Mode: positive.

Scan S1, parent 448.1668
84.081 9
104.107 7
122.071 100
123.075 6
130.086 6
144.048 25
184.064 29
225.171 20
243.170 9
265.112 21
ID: By mass alone: 104.107 C5H14NO+, 84.081 C5H10N+. Observed at 17 s.

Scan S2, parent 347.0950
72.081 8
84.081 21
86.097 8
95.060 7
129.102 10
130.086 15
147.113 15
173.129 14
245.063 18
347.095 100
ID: By mass alone: 95.060 C5H7N2+, 86.097 C5H12N+, 84.081 C5H10N+, 72.081 C4H10N+. Possible markers: 86.097 (leucine or isoleucine immonium), 84.081 (lysine or pipecolate immonium). Observed at 18 s.

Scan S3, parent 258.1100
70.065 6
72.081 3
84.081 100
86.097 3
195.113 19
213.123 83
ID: Tentative composition C13H17NNaO3+. Another ion of the same compound would help confirm this. Observed at 21 s.

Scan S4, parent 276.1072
70.065 39 C4H8N+
72.081 59 C4H10N+
84.081 68 C5H10N+ (C6H8O7 lost)
86.097 78 C5H12N+ (C6H6O7 lost)
138.055 100 C7H8NO2+ (C4H10O5 lost)
143.118 81
144.102 40 C7H14NO2+ (C4H4O5 lost)
159.028 39
176.082 88
232.072 63
ID: Tentatively N-Acetylmuramic Acid, CC(=O)NC1C(O)OC(CO)C(O)C1OC(C)C(=O)O (C11H19NO8, [M+H-H2O]+). Class: Organooxygen compounds. A better scan would help confirm this. (p = 0.62). Observed at 24 s.
Possible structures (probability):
N-Acetylmuramic Acid, CC(=O)NC1C(O)OC(CO)C(O)C1OC(C)C(=O)O as [M+H-H2O]+: 62%
CC(O)=NC1C2OCC(O2)C(O)C1OC(C)C(=O)O as [M+H]+: 14%
not listed: 24%

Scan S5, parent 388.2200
70.065 31 C4H8N+
72.081 40 C4H10N+
84.045 39 C4H6NO+
84.081 54 C5H10N+
86.097 67 C5H12N+
129.102 42 C6H13N2O+
130.050 70 C5H8NO3+
147.076 100 C5H11N2O3+
196.144 61 C10H18N3O+ (C6H12N2O5 lost)
197.129 53 C10H17N2O2+ (C6H13N3O4 lost)
ID: [M+H]+ of C16H29N5O6; a weak lead is Gln-Leu-Gln, CC(C)CC(NC(=O)C(N)CCC(N)=O)C(=O)NC(CCC(N)=O)C(=O)O or something close to it. Class: Polypeptides. (p = 0.51). Observed at 26 s.
Possible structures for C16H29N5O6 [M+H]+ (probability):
Gln-Leu-Gln, CC(C)CC(NC(=O)C(N)CCC(N)=O)C(=O)NC(CCC(N)=O)C(=O)O: 14%
not listed: 86%

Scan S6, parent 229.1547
58.066 1 C3H8N+ (C8H13NO3 lost)
60.081 3 C3H10N+ protonated trimethylamine
70.065 6 C4H8N+ pyrrolinium (proline/pyrrolidine immonium)
100.076 1 C5H10NO+ (C6H11NO2 lost)
114.055 1 C5H8NO2+ (C6H13NO lost)
124.076 2 C7H10NO+ (C4H11NO2 lost)
142.086 13 C7H12NO2+ (C4H9NO lost)
143.090 1
170.081 1 C8H12NO3+ (C3H9N lost)
229.155 100 C11H21N2O3+ (precursor)
ID: Likely Tmap, CC(C(=O)N1CCCC1C(=O)[O-])[N+](C)(C)C (C11H21N2O3, [M]+). Class: Carboxylic acids and derivatives. (p = 0.71). Observed at 26 s.
Possible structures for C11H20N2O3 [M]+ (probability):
Tmap, CC(C(=O)N1CCCC1C(=O)[O-])[N+](C)(C)C: 71%
not listed: 29%

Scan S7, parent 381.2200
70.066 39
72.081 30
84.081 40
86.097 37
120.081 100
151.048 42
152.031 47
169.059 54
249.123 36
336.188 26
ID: By mass alone: 120.081 C8H10N+, 86.097 C5H12N+, 84.081 C5H10N+, 72.081 C4H10N+, 70.066 C4H8N+. Possible markers: 120.081 (phenylalanine immonium), 86.097 (leucine or isoleucine immonium), 84.081 (lysine or pipecolate immonium). Observed at 33 s.

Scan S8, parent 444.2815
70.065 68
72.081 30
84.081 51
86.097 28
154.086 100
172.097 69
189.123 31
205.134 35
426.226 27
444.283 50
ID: By mass alone: 86.097 C5H12N+, 84.081 C5H10N+, 72.081 C4H10N+, 70.065 C4H8N+. Possible markers: 86.097 (leucine or isoleucine immonium), 84.081 (lysine or pipecolate immonium), 70.065 (proline immonium). Observed at 36 s.

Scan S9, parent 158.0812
55.935 21
70.065 100 C4H8N+ pyrrolinium (proline/pyrrolidine immonium)
106.992 15
112.076 90 C6H10NO+ (CH2O2 lost)
116.071 33 C5H10NO2+ (C2H2O lost)
125.003 32
128.951 24
135.945 13
146.961 16
158.081 16 C7H12NO3+ (precursor)
ID: Likely N-acetylproline, CC(=O)N1CCCC1C(=O)O (C7H11NO3, [M+H]+). (p = 0.71). Observed at 36 s.
Possible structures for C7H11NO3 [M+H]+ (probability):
N-acetylproline, CC(=O)N1CCCC1C(=O)O: 71%
not listed: 29%

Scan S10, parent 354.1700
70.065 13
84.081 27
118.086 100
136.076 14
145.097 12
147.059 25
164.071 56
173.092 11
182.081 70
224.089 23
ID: By mass alone: 173.092 C7H13N2O3+, 145.097 C6H13N2O2+, 118.086 C5H12NO2+, 84.081 C5H10N+, 70.065 C4H8N+. Possible markers: 84.081 (lysine or pipecolate immonium). Observed at 37 s.

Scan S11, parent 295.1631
60.081 16 C3H10N+
70.065 14 C4H8N+
72.081 20 C4H10N+
84.081 27 C5H10N+
86.097 21 C5H12N+
110.071 6
120.081 13 C8H10N+ (C7H13NO4 lost)
129.102 12 C6H13N2O+ (C9H10O3 lost)
130.086 10 C6H12NO2+ (C9H11NO2 lost)
295.164 100 C15H23N2O4+ (precursor)
ID: Tentative composition C15H23N2O4+. A better scan would help confirm this. (p = 0.72). Observed at 40 s.

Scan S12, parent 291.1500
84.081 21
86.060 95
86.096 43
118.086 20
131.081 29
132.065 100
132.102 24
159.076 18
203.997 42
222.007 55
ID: By mass alone: 159.076 C6H11N2O3+, 132.065 C5H10NO3+, 131.081 C5H11N2O2+, 118.086 C5H12NO2+, 86.096 C5H12N+, 86.060 C4H8NO+, 84.081 C5H10N+. Possible markers: 86.096 (leucine or isoleucine immonium), 84.081 (lysine or pipecolate immonium). Observed at 46 s.

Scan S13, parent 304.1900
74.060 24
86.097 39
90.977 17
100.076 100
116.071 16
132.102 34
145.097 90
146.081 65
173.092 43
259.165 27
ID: By mass alone: 146.081 C6H12NO3+, 116.071 C5H10NO2+, 86.097 C5H12N+, 74.060 C3H8NO+. Possible markers: 86.097 (leucine or isoleucine immonium). Observed at 66 s.

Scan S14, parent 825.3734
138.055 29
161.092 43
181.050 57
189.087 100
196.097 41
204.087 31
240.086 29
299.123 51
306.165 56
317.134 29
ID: By mass alone: 161.092 C6H13N2O3+. Observed at 71 s.

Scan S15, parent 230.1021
70.066 32 C4H8N+ (C6H8O5 lost)
72.081 16 C4H10N+ (C6H6O5 lost)
86.097 65 C5H12N+ (C5H4O5 lost)
116.071 62 C5H10NO2+ (C5H6O3 lost)
183.091 21
184.097 60 C9H14NO3+ (CH2O2 lost)
212.092 100 C10H14NO4+ (H2O lost)
213.095 11
214.144 21
230.102 14 C10H16NO5+ (precursor)
ID: Tentatively 1-(4-carboxybutanoyl)pyrrolidine-2-carboxylic acid, O=C(O)CCCC(=O)N1CCCC1C(=O)O (C10H15NO5, [M+H]+). Class: Carboxylic acids and derivatives. (p = 0.62). Observed at 85 s.
Possible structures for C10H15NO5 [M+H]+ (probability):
1-(4-carboxybutanoyl)pyrrolidine-2-carboxylic acid, O=C(O)CCCC(=O)N1CCCC1C(=O)O: 62%
CC(CC(=O)O)C(=O)N1CCCC1C(=O)O: 4%
1-[(3R)-3-carboxybutanoyl]pyrrolidine-2-carboxylic acid, CC(CC(=O)N1CCCC1C(=O)O)C(=O)O: 3%
not listed: 31%

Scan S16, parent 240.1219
70.066 17 C4H8N+ (C8H10O4 lost)
84.081 42 C5H10N+ (C7H8O4 lost)
86.097 20 C5H12N+ (C7H6O4 lost)
108.044 36 C6H6NO+ (C6H12O3 lost)
126.055 32 C6H8NO2+ (C6H10O2 lost)
134.096 76 C9H12N+ (C3H6O4 lost)
194.944 18
197.129 30
217.960 20
240.123 100 C12H18NO4+ (precursor)
ID: Ion C12H18NO4+, likely [M+H]+ of C12H17NO4; structure open. A better scan would help confirm this. (p = 0.78). Observed at 89 s.

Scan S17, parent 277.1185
70.066 67 C4H8N+
72.081 38 C4H10N+
84.081 69 C5H10N+ (C9H7NO4 lost)
86.097 100 C5H12N+ (C9H5NO4 lost)
120.081 33 C8H10N+ (C6H7NO4 lost)
186.091 54 C12H12NO+ (C2H5NO3 lost)
213.923 34
231.113 50 C13H15N2O2+ (CH2O2 lost)
260.103 47
277.117 70 C14H17N2O4+ (precursor)
ID: Ion C14H17N2O4+, likely [M+H]+ of C14H16N2O4; structure open. (p = 0.76). Observed at 91 s.

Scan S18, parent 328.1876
70.066 32 C4H8N+
72.081 19 C4H10N+
84.081 11 C5H10N+
86.097 17 C5H12N+
95.060 10 C5H7N2+
110.071 32 C5H8N3+
134.047 10 C7H6N2O+•
247.119 40 C14H17NO3+•
282.181 60 C14H24N3O3+ (CH2O2 lost)
328.187 100 C15H26N3O5+ (precursor)
ID: Ion C15H26N3O5+, likely [M+H]+ of C15H25N3O5; structure open. Class: Carboxylic acids and derivatives. (p = 0.86). Observed at 91 s.
Possible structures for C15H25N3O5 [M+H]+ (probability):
O=C(CCCCCCC(O)CO)NC(Cc1cnc[nH]1)C(=O)O (in silico): 11%
not listed: 89%

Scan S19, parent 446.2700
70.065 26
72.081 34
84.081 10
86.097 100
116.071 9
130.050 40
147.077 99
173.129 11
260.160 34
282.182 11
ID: By mass alone: 147.077 C5H11N2O3+, 130.050 C5H8NO3+, 116.071 C5H10NO2+, 86.097 C5H12N+, 84.081 C5H10N+, 72.081 C4H10N+, 70.065 C4H8N+. Possible markers: 86.097 (leucine or isoleucine immonium), 70.065 (proline immonium). Observed at 94 s.

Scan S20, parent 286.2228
70.066 31 C4H8N+
72.081 34 C4H10N+
84.081 28 C5H10N+
86.097 71 C5H12N+
114.103 76 C5H12N3+ (C8H16N2O2 lost)
116.071 30 C5H10NO2+ (C8H18N4 lost)
128.107 46 C7H14NO+ (C6H14N4O lost)
142.086 16 C7H12NO2+ (C6H16N4 lost)
142.123 24 C8H16NO+ (C5H12N4O lost)
286.224 100 C13H28N5O2+ (precursor)
ID: Tentative composition C13H28N5O2+. (p = 0.66). Observed at 95 s.
Possible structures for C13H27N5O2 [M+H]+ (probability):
CC(=O)NC(CC(C)C)C(=O)NCCCCNC(=N)N (in silico): 16%
not listed: 84%

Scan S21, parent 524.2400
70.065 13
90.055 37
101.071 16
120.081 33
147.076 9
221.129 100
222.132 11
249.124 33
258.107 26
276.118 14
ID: By mass alone: 147.076 C5H11N2O3+, 120.081 C8H10N+, 101.071 C4H9N2O+, 90.055 C3H8NO2+, 70.065 C4H8N+. Possible markers: 120.081 (phenylalanine immonium). Observed at 96 s.

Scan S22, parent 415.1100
70.066 7 C4H8N+
72.081 6 C4H10N+
86.096 14
110.071 17
156.077 22
162.055 100 C9H8NO2+
163.059 10
190.050 15 C10H8NO3+
208.061 95 C10H10NO4+
209.064 10
ID: Tentative composition C20H19N2O8+. (p = 0.71). Observed at 97 s.

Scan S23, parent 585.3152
70.066 100 C4H8N+
98.060 56 C5H8NO+
194.118 51 C11H16NO2+
212.129 47 C11H18NO3+
213.124 97 C10H17N2O3+
230.139 100 C11H20NO4+
291.171 70 C16H23N2O3+
309.181 82 C16H25N2O4+
310.176 75 C15H24N3O4+
549.291 36 C27H41N4O8+ (2 H2O lost)
ID: Ion C27H45N4O10+, likely [M+H]+ of C27H44N4O10; structure open. (p = 0.85). Observed at 104 s.
Possible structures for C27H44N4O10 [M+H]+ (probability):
CC(C)CC(NCC(=O)C(O)C(O)C(O)CO)C(=O)N1CCCC1C(=O)N1CCCC1C(=O)N1CCCC1C(=O)O (in silico): 11%
CCC(C)C(NCC(=O)C(O)C(O)C(O)CO)C(=O)N1CCCC1C(=O)N1CCCC1C(=O)N1CCCC1C(=O)O (in silico): 3%
not listed: 86%

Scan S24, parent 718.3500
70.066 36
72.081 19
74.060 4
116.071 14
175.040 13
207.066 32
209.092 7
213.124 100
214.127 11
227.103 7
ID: By mass alone: 116.071 C5H10NO2+, 72.081 C4H10N+, 70.066 C4H8N+. Possible markers: 70.066 (proline immonium). Observed at 108 s.

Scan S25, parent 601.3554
70.066 24 C4H8N+
72.081 17 C4H10N+
74.060 6 C3H8NO+
116.071 9 C5H10NO2+
209.092 7 C10H13N2O3+
213.124 100 C10H17N2O3+
214.127 11
227.103 10
326.172 5 C15H24N3O5+
344.182 4
ID: Tentative composition C27H49N6O9+. (p = 0.88). Observed at 113 s.

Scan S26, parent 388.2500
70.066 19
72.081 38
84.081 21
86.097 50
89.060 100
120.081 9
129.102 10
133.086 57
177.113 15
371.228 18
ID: By mass alone: 120.081 C8H10N+, 89.060 C4H9O2+, 86.097 C5H12N+, 84.081 C5H10N+, 72.081 C4H10N+, 70.066 C4H8N+. Possible markers: 89.060 (polyethylene glycol unit), 86.097 (leucine or isoleucine immonium), 84.081 (lysine or pipecolate immonium). Observed at 124 s.

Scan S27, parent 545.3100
70.066 46 C4H8N+
72.081 18 C4H10N+
86.097 55 C5H12N+
116.071 19 C5H10NO2+
123.055 32 C6H7N2O+
126.055 18 C6H8NO2+
195.113 15 C10H15N2O2+
213.124 76 C10H17N2O3+
310.175 100 C15H24N3O4+
311.179 15
ID: Tentative composition C27H41N6O6+. (p = 0.64). Observed at 126 s.

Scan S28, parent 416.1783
70.066 25 C4H8N+
72.081 21 C4H10N+
84.081 15 C5H10N+
86.097 49 C5H12N+
110.071 11 C5H8N3+
120.081 11 C8H10N+
136.076 22 C8H10NO+
223.108 42 C11H15N2O3+ (C10H11NO3 lost)
223.142 12
255.065 100 C15H11O4+ (C6H15N3O2 lost)
ID: [M+H]+ of C21H25N3O6; a weak lead is Ser-Tyr-Phe, NC(CO)C(=O)NC(Cc1ccc(O)cc1)C(=O)NC(Cc1ccccc1)C(=O)O or something close to it. (p = 0.67). Observed at 135 s.
Possible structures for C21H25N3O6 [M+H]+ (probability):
Ser-Tyr-Phe, NC(CO)C(=O)NC(Cc1ccc(O)cc1)C(=O)NC(Cc1ccccc1)C(=O)O: 67%
not listed: 33%

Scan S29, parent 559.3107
70.066 34 C4H8N+
72.081 27 C4H10N+
86.097 100 C5H12N+
118.086 27 C5H12NO2+
136.076 21 C8H10NO+
162.055 22 C9H8NO2+
200.140 77 C9H18N3O2+
215.140 20 C10H19N2O3+
228.134 43 C10H18N3O3+
243.135 28
ID: Ion C24H43N6O9+, likely [M+H]+ of C24H42N6O9; structure open. (p = 0.88). Observed at 136 s.

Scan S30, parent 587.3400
70.065 82 C4H8N+
72.081 53 C4H10N+
84.081 29 C5H10N+
86.097 100 C5H12N+
116.071 29 C5H10NO2+
120.081 40 C8H10N+
136.076 25 C8H10NO+
216.123 49 C10H18NO4+
247.145 28 C14H19N2O2+
295.165 39
ID: Tentative composition C26H47N6O9+. A better scan would help confirm this. (p = 0.70). Observed at 136 s.

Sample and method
Species: Mus musculus
Instrument: Q Exactive
Study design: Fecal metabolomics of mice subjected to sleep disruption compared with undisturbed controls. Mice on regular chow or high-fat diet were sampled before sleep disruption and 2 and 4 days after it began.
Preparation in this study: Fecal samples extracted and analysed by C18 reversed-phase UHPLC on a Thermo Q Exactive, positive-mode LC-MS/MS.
Latitude and longitude as deposited: 42.06 N, 87.67 W
Material: feces
Treatment: sleep disruption
Strain: C57BL/6N
Medium: regular chow diet
Time: day 4 of sleep disruption
Method: C18 RP UHPLC, Q Exactive, positive mode
Title: ONR MouseStudy
